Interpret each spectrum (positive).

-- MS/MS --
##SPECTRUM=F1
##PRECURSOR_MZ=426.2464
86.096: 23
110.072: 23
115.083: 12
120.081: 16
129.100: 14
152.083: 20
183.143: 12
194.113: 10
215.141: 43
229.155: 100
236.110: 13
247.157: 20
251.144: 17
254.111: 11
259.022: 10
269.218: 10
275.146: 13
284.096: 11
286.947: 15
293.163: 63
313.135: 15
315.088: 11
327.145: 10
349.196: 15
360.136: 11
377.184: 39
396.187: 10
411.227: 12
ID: Best ion formula, uncertain: C22H36NO7+. A better scan would help confirm this. Much of the strong signal is not assigned to this ion. tR 3.0 min.

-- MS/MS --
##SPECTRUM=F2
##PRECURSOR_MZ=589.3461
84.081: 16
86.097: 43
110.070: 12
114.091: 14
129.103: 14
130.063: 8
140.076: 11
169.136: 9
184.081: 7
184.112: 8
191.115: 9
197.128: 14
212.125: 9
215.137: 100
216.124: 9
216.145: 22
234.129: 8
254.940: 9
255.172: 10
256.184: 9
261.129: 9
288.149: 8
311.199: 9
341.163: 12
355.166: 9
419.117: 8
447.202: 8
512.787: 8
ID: Fragments with one fitting formula: 129.103 C6H13N2O+, 110.070 C5H8N3+, 86.097 C5H12N+, 84.081 C5H10N+. Formula: undetermined. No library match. tR 3.0 min.

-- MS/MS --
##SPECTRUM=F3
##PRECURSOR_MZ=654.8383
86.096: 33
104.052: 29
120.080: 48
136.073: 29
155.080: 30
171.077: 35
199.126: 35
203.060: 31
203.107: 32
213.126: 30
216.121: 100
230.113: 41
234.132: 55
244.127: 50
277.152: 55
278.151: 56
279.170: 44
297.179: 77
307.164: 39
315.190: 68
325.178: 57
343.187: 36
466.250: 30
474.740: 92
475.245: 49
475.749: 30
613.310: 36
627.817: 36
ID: Fragments with one fitting formula: 120.080 C8H10N+, 86.096 C5H12N+. Formula: undetermined. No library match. tR 3.0 min.

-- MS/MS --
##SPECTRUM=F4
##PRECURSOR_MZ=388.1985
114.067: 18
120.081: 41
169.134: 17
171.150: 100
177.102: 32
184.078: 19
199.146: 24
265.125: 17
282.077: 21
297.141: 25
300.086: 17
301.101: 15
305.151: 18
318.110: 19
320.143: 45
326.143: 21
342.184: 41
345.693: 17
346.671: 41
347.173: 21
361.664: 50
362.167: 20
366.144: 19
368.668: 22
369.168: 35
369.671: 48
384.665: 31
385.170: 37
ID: Fragments with one fitting formula: 171.150 C9H19N2O+, 169.134 C9H17N2O+, 120.081 C8H10N+. Formula: undetermined. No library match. tR 3.1 min.

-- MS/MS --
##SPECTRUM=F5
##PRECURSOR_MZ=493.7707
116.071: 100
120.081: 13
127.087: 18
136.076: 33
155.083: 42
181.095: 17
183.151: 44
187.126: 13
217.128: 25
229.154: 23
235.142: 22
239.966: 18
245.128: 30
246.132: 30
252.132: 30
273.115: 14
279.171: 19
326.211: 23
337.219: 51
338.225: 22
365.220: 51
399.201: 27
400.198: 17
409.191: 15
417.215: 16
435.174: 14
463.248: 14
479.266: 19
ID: Fragments with one fitting formula: 127.087 C6H11N2O+, 120.081 C8H10N+, 116.071 C5H10NO2+. Formula: undetermined. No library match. tR 3.2 min.

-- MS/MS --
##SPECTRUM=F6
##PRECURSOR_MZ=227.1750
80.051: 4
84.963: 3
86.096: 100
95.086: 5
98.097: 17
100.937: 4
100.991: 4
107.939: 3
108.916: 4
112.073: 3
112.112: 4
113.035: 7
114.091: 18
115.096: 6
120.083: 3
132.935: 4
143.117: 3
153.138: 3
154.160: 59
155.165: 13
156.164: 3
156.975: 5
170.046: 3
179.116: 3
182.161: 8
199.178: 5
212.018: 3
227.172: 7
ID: Ion formula C12H23N2O2+; adduct and structure open. Class: Carboxylic acids and derivatives. Estimated probability 0.98. tR 3.2 min.
Candidates, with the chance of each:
Leucylleucine, CC(C)CC(N)C(=O)NC(CC(C)C)C(=O)O as [M+H-H2O]+ (0.26)
Cyclo(L-leucyl-leucyl), CC(C)CC1NC(=O)C(CC(C)C)NC1=O as [M+H]+ (0.10)
Cyclo-(Leu-Ile), CCC(C)C1N=C(O)C(CC(C)C)N=C1O as [M+H]+ (0.05)
other (0.59)
Annotated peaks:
114.091 C6H12NO+
113.035 C4H5N2O2+
112.112 C7H14N+
98.097 C6H12N+
95.086 C7H11+
86.096 C5H12N+

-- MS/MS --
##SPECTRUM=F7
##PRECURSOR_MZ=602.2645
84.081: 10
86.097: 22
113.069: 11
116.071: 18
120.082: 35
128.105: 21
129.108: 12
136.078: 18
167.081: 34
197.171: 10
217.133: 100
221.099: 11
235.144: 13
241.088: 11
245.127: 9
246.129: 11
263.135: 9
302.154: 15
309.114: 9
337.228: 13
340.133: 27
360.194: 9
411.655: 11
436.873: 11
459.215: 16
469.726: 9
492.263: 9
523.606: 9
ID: Ion C29H40N5O7S+, likely [M+H]+ of C29H39N5O7S; structure open. A better scan would help confirm this. Estimated probability 0.92. tR 3.2 min.
Candidates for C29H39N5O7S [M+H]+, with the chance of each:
CSCCC(NC(=O)C1CCC(=O)N1)C(=O)N1CCCC1C(=O)NC(Cc1ccccc1)C(=O)N1CCCC1C(=O)O (in silico) (0.20)
other (0.80)
Annotated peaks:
340.133 C15H22N3O4S+
263.135 C9H19N4O5+
245.127 C14H17N2O2+
241.088 C12H17O3S+
235.144 C13H19N2O2+
221.099 C13H17OS+
217.133 C13H17N2O+
167.081 C8H11N2O2+
116.071 C5H10NO2+
86.097 C5H12N+
84.081 C5H10N+

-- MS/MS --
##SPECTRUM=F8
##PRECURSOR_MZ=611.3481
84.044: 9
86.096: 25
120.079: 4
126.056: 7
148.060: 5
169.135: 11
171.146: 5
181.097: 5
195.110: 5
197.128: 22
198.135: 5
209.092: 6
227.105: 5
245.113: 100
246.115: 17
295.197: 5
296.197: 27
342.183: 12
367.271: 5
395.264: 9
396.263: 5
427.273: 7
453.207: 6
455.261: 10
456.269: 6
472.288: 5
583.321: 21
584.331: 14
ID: Fragments with one fitting formula: 126.056 C6H8NO2+, 86.096 C5H12N+, 84.044 C4H6NO+. Formula: undetermined. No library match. tR 3.2 min.

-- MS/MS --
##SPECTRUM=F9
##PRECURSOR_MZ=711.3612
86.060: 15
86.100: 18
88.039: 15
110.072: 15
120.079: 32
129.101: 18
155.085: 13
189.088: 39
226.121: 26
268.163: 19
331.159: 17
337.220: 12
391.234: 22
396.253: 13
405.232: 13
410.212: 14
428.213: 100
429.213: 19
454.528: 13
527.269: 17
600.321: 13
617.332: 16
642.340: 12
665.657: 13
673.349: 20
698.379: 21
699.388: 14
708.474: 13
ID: Fragments with one fitting formula: 155.085 C12H11+, 88.039 C3H6NO2+, 86.060 C4H8NO+. Formula: undetermined. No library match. tR 3.2 min.

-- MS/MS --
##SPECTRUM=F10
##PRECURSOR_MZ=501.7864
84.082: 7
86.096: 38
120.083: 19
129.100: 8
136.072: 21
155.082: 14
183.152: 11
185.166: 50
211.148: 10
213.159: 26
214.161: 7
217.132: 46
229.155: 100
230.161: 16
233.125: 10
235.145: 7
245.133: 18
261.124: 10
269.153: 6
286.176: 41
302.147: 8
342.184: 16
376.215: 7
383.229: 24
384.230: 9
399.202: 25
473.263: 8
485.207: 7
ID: Fragments with one fitting formula: 86.096 C5H12N+, 84.082 C5H10N+. Formula: undetermined. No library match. tR 3.3 min.

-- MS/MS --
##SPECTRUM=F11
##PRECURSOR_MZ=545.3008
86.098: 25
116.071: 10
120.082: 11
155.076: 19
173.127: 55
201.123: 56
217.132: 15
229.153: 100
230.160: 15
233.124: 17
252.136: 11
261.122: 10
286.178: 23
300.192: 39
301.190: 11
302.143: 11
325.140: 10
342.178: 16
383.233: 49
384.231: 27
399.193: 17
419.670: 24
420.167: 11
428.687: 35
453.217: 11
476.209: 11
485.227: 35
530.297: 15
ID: Fragments with one fitting formula: 120.082 C8H10N+, 116.071 C5H10NO2+. Formula: undetermined. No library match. tR 3.4 min.

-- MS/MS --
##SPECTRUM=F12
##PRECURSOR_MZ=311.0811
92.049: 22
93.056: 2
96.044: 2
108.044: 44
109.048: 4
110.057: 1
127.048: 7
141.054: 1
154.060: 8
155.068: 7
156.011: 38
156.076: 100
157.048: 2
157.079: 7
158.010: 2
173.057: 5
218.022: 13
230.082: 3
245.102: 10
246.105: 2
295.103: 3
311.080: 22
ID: Likely Sulfadimethoxine, COc1cc(NS(=O)(=O)c2ccc(N)cc2)nc(OC)n1 (C12H14N4O4S, [M+H]+). Class: Benzene and substituted derivatives. Estimated probability 0.79. tR 3.4 min.
Candidates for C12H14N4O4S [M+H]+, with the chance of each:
Sulfadimethoxine, COc1cc(NS(=O)(=O)c2ccc(N)cc2)nc(OC)n1 (0.79)
sulphamoprine, COc1cc(OC)nc(NS(=O)(=O)c2ccc(N)cc2)n1 (0.09)
Sulfadoxine, COc1ncnc(NS(=O)(=O)c2ccc(N)cc2)c1OC (0.05)
other (0.07)
Annotated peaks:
311.080 C12H15N4O4S+ precursor
245.102 C12H13N4O2+
218.022 C6H8N3O4S+ from *S(=O)(=O)Nc1cc(OC)nc(OC)n1
156.076 C6H10N3O2+ from *Nc1cc(OC)nc(OC)n1
156.011 C6H6NO2S+ from *S(=O)(=O)c1ccc(N)cc1
108.044 C6H6NO+
92.049 C6H6N+ from *c1ccc(N)cc1

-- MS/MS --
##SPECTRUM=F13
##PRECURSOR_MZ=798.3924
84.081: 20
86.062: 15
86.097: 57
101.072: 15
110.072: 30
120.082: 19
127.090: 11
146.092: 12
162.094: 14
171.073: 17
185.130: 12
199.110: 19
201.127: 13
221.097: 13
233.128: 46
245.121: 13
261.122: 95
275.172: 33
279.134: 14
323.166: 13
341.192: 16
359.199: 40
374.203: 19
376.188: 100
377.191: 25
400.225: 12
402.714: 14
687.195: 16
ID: Fragments with one fitting formula: 86.097 C5H12N+, 84.081 C5H10N+. Formula: undetermined. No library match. tR 3.4 min.

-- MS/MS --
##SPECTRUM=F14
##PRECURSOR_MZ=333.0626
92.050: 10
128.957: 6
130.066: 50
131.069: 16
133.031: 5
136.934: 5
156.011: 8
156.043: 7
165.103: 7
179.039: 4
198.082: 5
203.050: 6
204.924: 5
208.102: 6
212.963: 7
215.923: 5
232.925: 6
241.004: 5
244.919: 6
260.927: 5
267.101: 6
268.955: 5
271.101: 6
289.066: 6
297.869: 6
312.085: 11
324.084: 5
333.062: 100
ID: Ion formula C12H14N4NaO4S+; adduct and structure open. This ion alone may not settle the call. tR 3.4 min.

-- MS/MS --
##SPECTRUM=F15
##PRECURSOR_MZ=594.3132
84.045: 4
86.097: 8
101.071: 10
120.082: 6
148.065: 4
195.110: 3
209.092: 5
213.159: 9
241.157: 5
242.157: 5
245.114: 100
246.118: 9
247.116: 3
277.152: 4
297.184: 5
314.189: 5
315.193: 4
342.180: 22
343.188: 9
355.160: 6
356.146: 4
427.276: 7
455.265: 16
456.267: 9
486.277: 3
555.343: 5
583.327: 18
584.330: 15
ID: Fragments with one fitting formula: 101.071 C4H9N2O+, 86.097 C5H12N+. Formula: undetermined. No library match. tR 3.4 min.

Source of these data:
Acquired on: maXis
Sample: time: 72 h anaerobic incubation; method: polar C18 reverse phase, positive ESI, maXis Q-ToF; extract: methanol; run type: medium control
Project: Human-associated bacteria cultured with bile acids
